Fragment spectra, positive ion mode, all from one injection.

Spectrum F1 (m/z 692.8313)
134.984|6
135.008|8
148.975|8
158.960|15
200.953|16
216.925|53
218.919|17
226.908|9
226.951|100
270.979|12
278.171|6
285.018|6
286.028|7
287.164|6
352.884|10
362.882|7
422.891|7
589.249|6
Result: Reads as inorganic or metal-containing ion. Elutes at 647 s.

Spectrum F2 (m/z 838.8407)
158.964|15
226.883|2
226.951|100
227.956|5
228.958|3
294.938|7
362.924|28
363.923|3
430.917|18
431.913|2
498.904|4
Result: Probably not a sample metabolite as such: salt cluster ion, C12H8O20F6Na11+. Elutes at 676 s.

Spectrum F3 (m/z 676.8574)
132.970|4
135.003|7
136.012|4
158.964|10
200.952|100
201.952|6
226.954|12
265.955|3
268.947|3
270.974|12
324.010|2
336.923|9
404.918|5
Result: Reads as inorganic or metal-containing ion. Elutes at 635 s.

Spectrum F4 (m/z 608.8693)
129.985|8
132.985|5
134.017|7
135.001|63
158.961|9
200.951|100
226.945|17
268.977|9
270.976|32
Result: Reads as inorganic or metal-containing ion. Elutes at 702 s.

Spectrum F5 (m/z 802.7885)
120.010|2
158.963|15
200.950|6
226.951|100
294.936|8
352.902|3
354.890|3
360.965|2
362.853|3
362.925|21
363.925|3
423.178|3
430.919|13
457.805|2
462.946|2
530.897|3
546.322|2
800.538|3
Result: Probably not a sample metabolite as such: salt cluster ion, C9H13O20Cl2Na11K+. Elutes at 658 s.

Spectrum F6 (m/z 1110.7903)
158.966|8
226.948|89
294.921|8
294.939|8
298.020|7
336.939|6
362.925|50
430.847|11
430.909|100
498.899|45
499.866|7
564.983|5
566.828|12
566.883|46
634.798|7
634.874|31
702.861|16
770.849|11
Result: Probably not a sample metabolite as such: salt cluster ion, C16H12O28F6Na15+. Elutes at 671 s.

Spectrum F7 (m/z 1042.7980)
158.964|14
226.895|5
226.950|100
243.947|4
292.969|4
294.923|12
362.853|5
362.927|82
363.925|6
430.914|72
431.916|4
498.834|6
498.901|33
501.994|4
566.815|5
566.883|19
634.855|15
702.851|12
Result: Probably not a sample metabolite as such: salt cluster ion, C15H13O28F3Na15+. Elutes at 699 s.

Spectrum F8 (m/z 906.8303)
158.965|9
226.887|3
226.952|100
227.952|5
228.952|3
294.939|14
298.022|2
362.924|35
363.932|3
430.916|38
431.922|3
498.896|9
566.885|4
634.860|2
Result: Probably not a sample metabolite as such: salt cluster ion, C13H13O26Na14+. This scan alone may not settle the call. Elutes at 694 s.

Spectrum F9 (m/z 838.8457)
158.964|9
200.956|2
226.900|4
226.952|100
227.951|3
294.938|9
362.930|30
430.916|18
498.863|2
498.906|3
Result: Probably not a sample metabolite as such: salt cluster ion, C12H8O20F6Na11+. Elutes at 645 s.

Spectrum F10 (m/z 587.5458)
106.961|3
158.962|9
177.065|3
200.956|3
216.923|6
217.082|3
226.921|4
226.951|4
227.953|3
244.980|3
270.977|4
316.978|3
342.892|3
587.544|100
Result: Reads as inorganic or metal-containing ion. This scan alone may not settle the call. Elutes at 636 s.

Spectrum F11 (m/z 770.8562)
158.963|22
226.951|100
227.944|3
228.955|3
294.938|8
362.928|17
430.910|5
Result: Probably not a sample metabolite as such: salt cluster ion, C11H7O18F6Na10+. Elutes at 656 s.

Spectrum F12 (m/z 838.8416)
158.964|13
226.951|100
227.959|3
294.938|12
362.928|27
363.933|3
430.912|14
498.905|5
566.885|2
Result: Probably not a sample metabolite as such: salt cluster ion, C12H8O20F6Na11+. Elutes at 707 s.

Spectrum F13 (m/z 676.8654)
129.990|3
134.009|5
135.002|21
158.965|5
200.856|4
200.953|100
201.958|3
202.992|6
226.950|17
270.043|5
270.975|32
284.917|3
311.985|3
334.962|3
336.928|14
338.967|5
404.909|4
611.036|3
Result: Reads as inorganic or metal-containing ion. Elutes at 673 s.

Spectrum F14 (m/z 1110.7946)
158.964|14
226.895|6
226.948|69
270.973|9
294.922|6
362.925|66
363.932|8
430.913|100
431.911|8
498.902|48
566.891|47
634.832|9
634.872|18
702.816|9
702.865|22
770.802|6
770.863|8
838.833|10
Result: Probably not a sample metabolite as such: salt cluster ion, C16H12O28F6Na15+. Elutes at 702 s.

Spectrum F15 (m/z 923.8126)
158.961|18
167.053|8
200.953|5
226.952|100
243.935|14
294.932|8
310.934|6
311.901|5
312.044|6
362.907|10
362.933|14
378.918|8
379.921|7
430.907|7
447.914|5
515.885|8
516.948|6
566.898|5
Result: Probably not a sample metabolite as such: salt cluster ion, C13H16NO24Na12K2+. This scan alone may not settle the call. Elutes at 682 s.

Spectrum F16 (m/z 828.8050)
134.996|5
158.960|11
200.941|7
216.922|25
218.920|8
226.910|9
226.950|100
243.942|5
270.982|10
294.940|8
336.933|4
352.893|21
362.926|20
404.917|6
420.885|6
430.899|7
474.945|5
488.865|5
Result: Probably not a sample metabolite as such: salt cluster ion, C11H11O22ClNa13+. Elutes at 640 s.

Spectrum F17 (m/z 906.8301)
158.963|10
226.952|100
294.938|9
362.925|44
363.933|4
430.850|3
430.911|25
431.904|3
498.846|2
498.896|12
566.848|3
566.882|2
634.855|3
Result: Probably not a sample metabolite as such: salt cluster ion, C13H13O26Na14+. This scan alone may not settle the call. Elutes at 663 s.

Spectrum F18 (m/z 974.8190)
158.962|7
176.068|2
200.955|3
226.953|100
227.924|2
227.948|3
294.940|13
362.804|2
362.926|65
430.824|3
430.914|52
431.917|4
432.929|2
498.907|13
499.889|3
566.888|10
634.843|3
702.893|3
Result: Probably not a sample metabolite as such: salt cluster ion, C14H14O28Na15+. Elutes at 693 s.

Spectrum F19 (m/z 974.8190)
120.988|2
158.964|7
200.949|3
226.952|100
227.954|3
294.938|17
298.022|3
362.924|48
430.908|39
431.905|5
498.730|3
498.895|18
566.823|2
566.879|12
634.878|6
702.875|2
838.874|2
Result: Best ion formula, uncertain: C63H108NO6+. This scan alone may not settle the call. Much of the strong signal is not assigned to this ion. Elutes at 661 s.

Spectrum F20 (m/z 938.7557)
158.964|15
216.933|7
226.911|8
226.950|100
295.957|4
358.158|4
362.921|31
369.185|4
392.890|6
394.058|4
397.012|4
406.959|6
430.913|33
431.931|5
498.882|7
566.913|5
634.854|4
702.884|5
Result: Probably not a sample metabolite as such: salt cluster ion, C11H15O24Cl2Na13K+. Elutes at 719 s.

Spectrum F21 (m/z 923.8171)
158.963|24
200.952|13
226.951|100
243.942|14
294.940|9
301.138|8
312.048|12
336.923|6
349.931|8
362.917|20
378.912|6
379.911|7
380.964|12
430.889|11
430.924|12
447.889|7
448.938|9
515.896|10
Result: Probably not a sample metabolite as such: salt cluster ion, C13H16NO24Na12K2+. This scan alone may not settle the call. Elutes at 660 s.

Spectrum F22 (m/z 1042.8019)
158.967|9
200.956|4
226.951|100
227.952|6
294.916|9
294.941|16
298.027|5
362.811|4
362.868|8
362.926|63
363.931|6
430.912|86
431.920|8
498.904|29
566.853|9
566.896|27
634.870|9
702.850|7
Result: Probably not a sample metabolite as such: salt cluster ion, C15H11O26F6Na14+. Elutes at 668 s.

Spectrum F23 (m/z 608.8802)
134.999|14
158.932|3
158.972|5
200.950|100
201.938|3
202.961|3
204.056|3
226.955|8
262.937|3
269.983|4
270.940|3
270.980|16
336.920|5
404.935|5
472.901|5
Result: Reads as inorganic or metal-containing ion. Elutes at 645 s.

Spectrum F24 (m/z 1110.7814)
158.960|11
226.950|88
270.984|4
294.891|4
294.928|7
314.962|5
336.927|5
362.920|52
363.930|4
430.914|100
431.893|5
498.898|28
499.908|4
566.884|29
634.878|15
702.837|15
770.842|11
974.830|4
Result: Probably not a sample metabolite as such: salt cluster ion, C16H12O28F6Na15+. Elutes at 704 s.

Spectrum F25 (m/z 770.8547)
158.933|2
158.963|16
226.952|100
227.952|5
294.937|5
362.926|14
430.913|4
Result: Probably not a sample metabolite as such: salt cluster ion, C11H7O18F6Na10+. Elutes at 688 s.

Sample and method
Source given for the study: animalia
MS platform: maXis
Preparation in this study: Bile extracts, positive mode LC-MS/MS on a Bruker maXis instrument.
Material: bile
Method: positive mode LC-MS/MS, maXis
Dataset: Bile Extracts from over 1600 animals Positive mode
Tags: Bile Acids, Animals, Bile Salts
